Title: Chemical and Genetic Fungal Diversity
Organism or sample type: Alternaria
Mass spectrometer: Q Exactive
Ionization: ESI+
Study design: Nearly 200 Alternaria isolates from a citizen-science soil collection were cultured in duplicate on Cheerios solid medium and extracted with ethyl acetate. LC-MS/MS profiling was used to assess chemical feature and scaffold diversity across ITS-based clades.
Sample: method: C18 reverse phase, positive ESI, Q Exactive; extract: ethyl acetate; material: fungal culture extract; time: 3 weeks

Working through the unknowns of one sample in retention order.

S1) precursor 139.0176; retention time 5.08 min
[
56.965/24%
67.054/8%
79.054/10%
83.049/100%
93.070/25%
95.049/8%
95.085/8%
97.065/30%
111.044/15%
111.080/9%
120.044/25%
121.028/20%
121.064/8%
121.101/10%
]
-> Reads as calcium adduct ion (CaC4H7N2O+). A better scan would help confirm this. Estimated probability 0.77.

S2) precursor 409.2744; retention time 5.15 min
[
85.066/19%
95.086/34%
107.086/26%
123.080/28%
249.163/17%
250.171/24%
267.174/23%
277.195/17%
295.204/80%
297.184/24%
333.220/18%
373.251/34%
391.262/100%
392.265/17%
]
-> Tentative composition C27H37O3+. Possibly formed in the source. Estimated probability 0.80.
Peak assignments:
- 123.080 C8H11O+
- 249.163 C19H21+ loss of C8H16O3
- 250.171 C19H22+•
- 267.174 C19H23O+ loss of C8H14O2
- 277.195 C21H25+ loss of C6H12O3
- 295.204 C21H27O+ loss of C6H10O2
- 297.184 C20H25O2+ loss of C7H12O
- 333.220 C24H29O+ loss of C3H8O2
- 373.251 C27H33O+ loss of 2 H2O
- 391.262 C27H35O2+ loss of H2O

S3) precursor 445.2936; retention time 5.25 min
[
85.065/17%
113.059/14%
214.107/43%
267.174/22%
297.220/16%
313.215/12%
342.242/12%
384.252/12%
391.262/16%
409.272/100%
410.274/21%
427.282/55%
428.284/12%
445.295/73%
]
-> C27H41O5+; most likely C27H40O5 as [M+H]+. No structure assigned. A better scan would help confirm this. Estimated probability 0.78.
Peak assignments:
- 85.065 C5H9O+
- 113.059 C6H9O2+
- 267.174 C19H23O+ loss of C8H18O4
- 297.220 C21H29O+ loss of C6H12O4
- 313.215 C21H29O2+ loss of C6H12O3
- 391.262 C27H35O2+ loss of 3 H2O
- 409.272 C27H37O3+ loss of 2 H2O
- 427.282 C27H39O4+ loss of H2O
- 445.295 precursor

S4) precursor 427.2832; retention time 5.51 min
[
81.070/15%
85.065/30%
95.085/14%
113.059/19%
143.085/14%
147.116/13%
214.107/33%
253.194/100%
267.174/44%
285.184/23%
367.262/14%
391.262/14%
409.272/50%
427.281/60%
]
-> The ion is C27H39O4+. A better scan would help confirm this. Estimated probability 0.97.
Peak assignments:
- 81.070 C6H9+
- 85.065 C5H9O+
- 95.085 C7H11+
- 113.059 C6H9O2+
- 143.085 C11H11+
- 147.116 C11H15+
- 253.194 C19H25+ loss of C8H14O4
- 267.174 C19H23O+ loss of C8H16O3
- 285.184 C19H25O2+ loss of C8H14O2
- 367.262 C25H35O2+ loss of C2H4O2
- 391.262 C27H35O2+ loss of 2 H2O
- 409.272 C27H37O3+ loss of H2O
- 427.281 precursor

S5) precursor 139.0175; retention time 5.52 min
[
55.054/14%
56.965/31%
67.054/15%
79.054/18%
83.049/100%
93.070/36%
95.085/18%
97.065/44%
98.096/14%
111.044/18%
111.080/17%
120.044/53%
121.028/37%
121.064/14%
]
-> Reads as calcium adduct ion (CaC4H7N2O+). A better scan would help confirm this. Estimated probability 0.77.

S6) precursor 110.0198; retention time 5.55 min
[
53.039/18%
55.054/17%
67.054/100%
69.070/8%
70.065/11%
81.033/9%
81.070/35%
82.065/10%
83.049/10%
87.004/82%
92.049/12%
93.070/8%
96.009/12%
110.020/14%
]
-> No confident formula. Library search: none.

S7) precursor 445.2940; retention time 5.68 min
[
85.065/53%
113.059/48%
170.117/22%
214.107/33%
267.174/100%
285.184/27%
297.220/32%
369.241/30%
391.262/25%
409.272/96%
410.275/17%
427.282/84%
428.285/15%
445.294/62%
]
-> C27H41O5+; most likely C27H40O5 as [M+H]+. No structure assigned. Estimated probability 0.87.
Peak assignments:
- 85.065 C5H9O+
- 113.059 C6H9O2+
- 267.174 C19H23O+ loss of C8H18O4
- 285.184 C19H25O2+ loss of C8H16O3
- 297.220 C21H29O+ loss of C6H12O4
- 369.241 C24H33O3+ loss of C3H8O2
- 391.262 C27H35O2+ loss of 3 H2O
- 409.272 C27H37O3+ loss of 2 H2O
- 427.282 C27H39O4+ loss of H2O
- 445.294 precursor

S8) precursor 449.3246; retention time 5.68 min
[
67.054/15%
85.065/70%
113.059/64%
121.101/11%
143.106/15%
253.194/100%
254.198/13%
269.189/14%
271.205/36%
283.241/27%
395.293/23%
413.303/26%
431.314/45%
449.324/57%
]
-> Tentative composition C27H45O5+. Estimated probability 0.59.
Peak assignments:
- 67.054 C5H7+
- 85.065 C5H9O+
- 113.059 C6H9O2+
- 143.106 C8H15O2+
- 271.205 C19H27O+ loss of C8H18O4
- 283.241 C21H31+ loss of C6H14O5
- 395.293 C27H39O2+ loss of 3 H2O
- 413.303 C27H41O3+ loss of 2 H2O
- 431.314 C27H43O4+ loss of H2O
- 449.324 precursor

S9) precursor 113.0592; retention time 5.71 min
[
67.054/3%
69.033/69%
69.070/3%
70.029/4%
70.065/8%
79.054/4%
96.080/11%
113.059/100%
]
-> By mass alone: 79.054 C6H7+, 70.029 C3H4NO+, 69.033 C4H5O+. No confident formula. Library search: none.

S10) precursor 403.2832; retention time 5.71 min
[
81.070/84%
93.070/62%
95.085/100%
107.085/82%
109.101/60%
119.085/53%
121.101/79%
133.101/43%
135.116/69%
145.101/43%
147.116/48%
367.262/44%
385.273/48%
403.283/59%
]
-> [M+H]+ of C25H38O4; best candidate, uncertain: terpestacin, CC1=CCC2(C)C(=O)C(O)=C(C(C)CO)C2CC=C(C)C(O)CCC(C)=CCC1. Estimated probability 0.51.
Peak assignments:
- 81.070 C6H9+
- 93.070 C7H9+
- 95.085 C7H11+
- 107.085 C8H11+
- 109.101 C8H13+
- 119.085 C9H11+
- 133.101 C10H13+
- 135.116 C10H15+
- 145.101 C11H13+
- 147.116 C11H15+
- 367.262 C25H35O2+ loss of 2 H2O
- 385.273 C25H37O3+ loss of H2O
- 403.283 precursor
Possible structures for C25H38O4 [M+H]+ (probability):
- terpestacin, CC1=CCC2(C)C(=O)C(O)=C(C(C)CO)C2CC=C(C)C(O)CCC(C)=CCC1 (51%)
- none of these (49%)

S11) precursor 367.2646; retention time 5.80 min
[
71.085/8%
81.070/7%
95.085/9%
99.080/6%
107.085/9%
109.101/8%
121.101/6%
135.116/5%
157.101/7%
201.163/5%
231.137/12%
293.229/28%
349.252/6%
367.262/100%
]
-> Tentative composition C25H35O2+. Estimated probability 0.77.
Peak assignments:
- 71.085 C5H11+
- 81.070 C6H9+
- 95.085 C7H11+
- 99.080 C6H11O+
- 107.085 C8H11+
- 109.101 C8H13+
- 135.116 C10H15+
- 157.101 C12H13+
- 201.163 C15H21+ loss of C10H14O2
- 231.137 C15H19O2+ loss of C10H16
- 349.252 C25H33O+ loss of H2O
- 367.262 precursor

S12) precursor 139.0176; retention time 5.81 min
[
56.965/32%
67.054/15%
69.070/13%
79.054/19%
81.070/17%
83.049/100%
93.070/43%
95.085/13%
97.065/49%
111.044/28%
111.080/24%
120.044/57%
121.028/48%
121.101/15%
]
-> Reads as calcium adduct ion (CaC4H7N2O+). A better scan would help confirm this. Estimated probability 0.77.

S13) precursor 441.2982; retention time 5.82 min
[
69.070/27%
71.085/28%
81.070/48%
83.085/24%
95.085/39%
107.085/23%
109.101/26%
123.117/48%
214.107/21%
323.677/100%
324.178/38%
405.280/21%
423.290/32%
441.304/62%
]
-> By mass alone: 123.117 C9H15+, 109.101 C8H13+, 107.085 C8H11+, 95.085 C7H11+, 83.085 C6H11+, 81.070 C6H9+, 71.085 C5H11+, 69.070 C5H9+. No confident formula. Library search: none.

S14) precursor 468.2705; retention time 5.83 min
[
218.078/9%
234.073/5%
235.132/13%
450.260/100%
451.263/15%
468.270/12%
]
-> C26H39NNaO5+; most likely C26H39NO5 as [M+Na]+. No structure assigned. Estimated probability 0.88.
Peak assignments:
- 218.078 C10H13NNaO3+
- 234.073 C10H13NNaO4+
- 235.132 C14H19O3+
- 450.260 C26H37NNaO4+ loss of H2O
- 468.270 precursor

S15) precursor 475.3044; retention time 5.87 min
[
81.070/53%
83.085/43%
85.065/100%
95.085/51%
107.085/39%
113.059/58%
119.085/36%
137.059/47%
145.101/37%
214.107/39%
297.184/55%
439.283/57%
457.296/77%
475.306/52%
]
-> Tentative composition C28H43O6+. A better scan would help confirm this. Estimated probability 0.79.
Peak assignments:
- 81.070 C6H9+
- 83.085 C6H11+
- 85.065 C5H9O+
- 95.085 C7H11+
- 107.085 C8H11+
- 113.059 C6H9O2+
- 119.085 C9H11+
- 137.059 C8H9O2+
- 145.101 C11H13+
- 297.184 C20H25O2+ loss of C8H18O4
- 439.283 C28H39O4+ loss of 2 H2O
- 475.306 precursor

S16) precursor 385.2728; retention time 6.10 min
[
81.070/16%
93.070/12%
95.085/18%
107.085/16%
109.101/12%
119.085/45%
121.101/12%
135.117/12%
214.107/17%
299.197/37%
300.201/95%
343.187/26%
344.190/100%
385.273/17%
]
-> The ion is C25H37O3+. Some main peaks are unassigned, so the spectrum may be mixed.

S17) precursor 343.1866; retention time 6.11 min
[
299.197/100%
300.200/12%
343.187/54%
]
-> C19H28NaO4+; most likely C19H28O4 as [M+Na]+. No structure assigned. Estimated probability 0.78.
Peak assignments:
- 299.197 C18H28NaO2+ loss of CO2
- 343.187 precursor

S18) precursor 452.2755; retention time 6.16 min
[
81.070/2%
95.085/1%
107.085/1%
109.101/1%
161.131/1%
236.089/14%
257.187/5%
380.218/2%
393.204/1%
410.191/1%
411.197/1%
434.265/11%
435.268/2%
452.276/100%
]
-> [M+Na]+ of C26H39NO4; probably Antibiotic PF 1052, CCC(C)C1C(=O)C(=C(O)C2C3C(C)CC(C)CC3C=CC2C2(C)OC2C)C(=O)N1C or a near isomer. Estimated probability 0.80.
Peak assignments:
- 81.070 C6H9+
- 95.085 C7H11+
- 107.085 C8H11+
- 109.101 C8H13+
- 161.131 C12H17+
- 236.089 C10H15NNaO4+
- 257.187 C16H26NaO+ loss of C10H13NO3
- 380.218 C22H31NNaO3+ loss of C4H8O
- 393.204 C23H30NaO4+ loss of C3H9N
- 434.265 C26H37NNaO3+ loss of H2O
- 452.276 precursor
Possible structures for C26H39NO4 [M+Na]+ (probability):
- Antibiotic PF 1052, CCC(C)C1C(=O)C(=C(O)C2C3C(C)CC(C)CC3C=CC2C2(C)OC2C)C(=O)N1C (41%)
- C=C(C(C)O)C1C=CC2CC(C)CC(C)C2C1C(O)=C1C(=O)C(C(C)CC)N(C)C1=O (4%)
- Myceliothermophin F, CC=C(C)C1C(C)=CC2(C)CC(C)(O)CCC2C1C(=O)C1=CC(O)(CC(C)C)NC1=O (3%)
- none of these (52%)

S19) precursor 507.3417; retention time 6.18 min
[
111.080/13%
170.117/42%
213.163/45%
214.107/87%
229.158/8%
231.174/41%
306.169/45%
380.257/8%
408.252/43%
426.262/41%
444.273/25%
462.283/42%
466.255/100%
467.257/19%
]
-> Mass differences fit C2H7N to 462.283. By mass alone: 170.117 C9H16NO2+, 111.080 C7H11O+. No confident formula. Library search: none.

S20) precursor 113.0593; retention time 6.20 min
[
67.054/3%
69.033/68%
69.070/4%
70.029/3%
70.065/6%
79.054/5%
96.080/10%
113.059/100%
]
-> [M+H-H2O]+ of C6H10O3; best candidate, uncertain: (Hydroxyethyl)methacrylate, C=C(C)C(=O)OCCO. Estimated probability 0.67.
Peak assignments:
- 67.054 C5H7+ loss of CH2O2
- 69.033 C4H5O+ loss of C2H4O
- 69.070 C5H9+ loss of CO2
- 113.059 precursor
Possible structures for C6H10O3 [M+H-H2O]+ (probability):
- (Hydroxyethyl)methacrylate, C=C(C)C(=O)OCCO (67%)
- none of these (33%)

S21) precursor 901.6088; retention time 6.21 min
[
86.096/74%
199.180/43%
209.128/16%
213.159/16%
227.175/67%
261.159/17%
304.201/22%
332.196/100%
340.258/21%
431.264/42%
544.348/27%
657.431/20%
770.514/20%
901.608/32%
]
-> By mass alone: 86.096 C5H12N+. No confident formula. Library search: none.

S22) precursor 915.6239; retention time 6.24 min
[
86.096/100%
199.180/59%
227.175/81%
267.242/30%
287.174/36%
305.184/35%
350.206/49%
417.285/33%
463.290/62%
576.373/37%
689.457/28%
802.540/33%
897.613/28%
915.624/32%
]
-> Tentative composition C48H83N8O9+. A better scan would help confirm this. Estimated probability 0.74.
Peak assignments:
- 86.096 C5H12N+
- 199.180 C11H23N2O+
- 227.175 C12H23N2O2+
- 267.242 C16H31N2O+
- 287.174 C17H23N2O2+
- 350.206 C18H28N3O4+
- 576.373 C30H50N5O6+
- 689.457 C36H61N6O7+
- 802.540 C42H72N7O8+ loss of C6H11NO
- 897.613 C48H81N8O8+ loss of H2O
- 915.624 precursor

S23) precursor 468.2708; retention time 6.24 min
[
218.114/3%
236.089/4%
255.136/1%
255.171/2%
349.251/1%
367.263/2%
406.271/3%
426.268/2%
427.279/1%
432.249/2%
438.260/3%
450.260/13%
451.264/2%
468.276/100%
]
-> Mass differences fit H2O to 450.260, CH2O to 438.260. Ranked ion formulas (unconfirmed): C21H43NO8P+ (70% of fragment height); C26H39NNaO5+ (78% of fragment height). The first would be C21H42NO8P as [M+H]+. Assuming C21H43NO8P+: fragment formulas: 450.260 C21H41NO7P+, 438.260 C20H41NO7P+, 432.249 C21H39NO6P+, 406.271 C20H41NO5P+, 255.171 C11H28O4P+, 255.136 C10H24O5P+. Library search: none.

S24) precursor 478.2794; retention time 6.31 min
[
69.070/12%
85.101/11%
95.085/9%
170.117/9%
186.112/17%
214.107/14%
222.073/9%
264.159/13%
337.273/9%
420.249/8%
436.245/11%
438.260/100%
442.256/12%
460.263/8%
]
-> Tentative composition C26H40NO7+. A better scan would help confirm this. Estimated probability 0.76.
Peak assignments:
- 69.070 C5H9+
- 85.101 C6H13+
- 95.085 C7H11+
- 170.117 C9H16NO2+
- 186.112 C9H16NO3+
- 214.107 C10H16NO4+
- 264.159 C15H22NO3+
- 337.273 C21H37O3+ loss of C5H3NO4
- 436.245 C24H36O7+•
- 438.260 C24H38O7+•
- 442.256 C26H36NO5+ loss of 2 H2O

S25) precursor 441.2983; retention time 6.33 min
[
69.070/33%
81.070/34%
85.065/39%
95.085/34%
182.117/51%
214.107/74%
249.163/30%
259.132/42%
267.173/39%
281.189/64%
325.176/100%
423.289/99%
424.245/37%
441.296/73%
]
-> The ion is C28H41O4+. A better scan would help confirm this. Estimated probability 0.96.
Peak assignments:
- 69.070 C5H9+
- 81.070 C6H9+
- 85.065 C5H9O+
- 95.085 C7H11+
- 249.163 C19H21+ loss of C9H20O4
- 259.132 C16H19O3+ loss of C12H22O
- 267.173 C19H23O+ loss of C9H18O3
- 281.189 C20H25O+ loss of C8H16O3
- 423.289 C28H39O3+ loss of H2O
- 441.296 precursor

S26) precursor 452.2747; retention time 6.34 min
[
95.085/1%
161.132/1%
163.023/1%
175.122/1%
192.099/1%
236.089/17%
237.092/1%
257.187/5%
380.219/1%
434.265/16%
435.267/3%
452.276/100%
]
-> [M+Na]+ of C26H39NO4; a weak lead is Antibiotic PF 1052, CCC(C)C1C(=O)C(=C(O)C2C3C(C)CC(C)CC3C=CC2C2(C)OC2C)C(=O)N1C or something close to it. Estimated probability 0.54.
Peak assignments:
- 95.085 C7H11+
- 161.132 C12H17+
- 192.099 C9H15NNaO2+
- 236.089 C10H15NNaO4+
- 257.187 C16H26NaO+ loss of C10H13NO3
- 380.219 C22H31NNaO3+ loss of C4H8O
- 434.265 C26H37NNaO3+ loss of H2O
- 452.276 precursor
Possible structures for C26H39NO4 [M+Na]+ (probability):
- Antibiotic PF 1052, CCC(C)C1C(=O)C(=C(O)C2C3C(C)CC(C)CC3C=CC2C2(C)OC2C)C(=O)N1C (54%)
- C=C(C(C)O)C1C=CC2CC(C)CC(C)C2C1C(O)=C1C(=O)C(C(C)CC)N(C)C1=O (4%)
- Trichobotrysin A, CCC(C)C1C(=O)C(=C(O)C2C3C(C)CCCC3C=C(C)C2C2(C)OC2C)C(=O)N1C (4%)
- none of these (38%)

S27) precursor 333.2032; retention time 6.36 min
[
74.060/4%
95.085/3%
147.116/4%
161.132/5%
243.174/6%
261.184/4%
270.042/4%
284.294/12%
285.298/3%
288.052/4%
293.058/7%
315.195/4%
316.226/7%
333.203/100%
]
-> Tentative composition C18H30NaO4+. A better scan would help confirm this.

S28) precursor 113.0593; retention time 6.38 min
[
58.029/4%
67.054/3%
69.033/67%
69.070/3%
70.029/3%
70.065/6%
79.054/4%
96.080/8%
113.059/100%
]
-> [M+H-H2O]+ of C6H10O3; best candidate, uncertain: (Hydroxyethyl)methacrylate, C=C(C)C(=O)OCCO. Estimated probability 0.67.
Peak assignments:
- 67.054 C5H7+ loss of CH2O2
- 69.033 C4H5O+ loss of C2H4O
- 69.070 C5H9+ loss of CO2
- 113.059 precursor
Possible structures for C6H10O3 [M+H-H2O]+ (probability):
- (Hydroxyethyl)methacrylate, C=C(C)C(=O)OCCO (67%)
- none of these (33%)

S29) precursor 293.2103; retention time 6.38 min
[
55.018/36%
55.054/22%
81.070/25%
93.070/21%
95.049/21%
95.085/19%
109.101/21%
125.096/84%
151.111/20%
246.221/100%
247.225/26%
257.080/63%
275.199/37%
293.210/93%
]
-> The ion is C18H29O3+. Estimated probability 0.99.
Peak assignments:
- 55.018 C3H3O+
- 55.054 C4H7+
- 81.070 C6H9+
- 93.070 C7H9+
- 95.049 C6H7O+ loss of C12H22O2
- 95.085 C7H11+ loss of C11H18O3
- 109.101 C8H13+ loss of C10H16O3
- 125.096 C8H13O+ loss of C10H16O2
- 151.111 C10H15O+ loss of C8H14O2
- 275.199 C18H27O2+ loss of H2O
- 293.210 precursor
